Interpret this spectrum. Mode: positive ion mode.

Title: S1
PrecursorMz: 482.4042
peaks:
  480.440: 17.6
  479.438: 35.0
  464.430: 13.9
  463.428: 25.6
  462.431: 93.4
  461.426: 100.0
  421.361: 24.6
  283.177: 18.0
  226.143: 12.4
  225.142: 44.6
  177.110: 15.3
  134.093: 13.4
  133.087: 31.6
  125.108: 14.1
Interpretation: Fragments with one fitting formula: 125.108 C7H13N2+. No formula scored well. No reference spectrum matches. Retention time: 172 s.

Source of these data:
Sample origin: Homo sapiens
MS platform: maXis
Study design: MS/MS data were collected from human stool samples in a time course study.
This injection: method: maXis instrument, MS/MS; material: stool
Title: Human Stool Study from Human Stool
Repository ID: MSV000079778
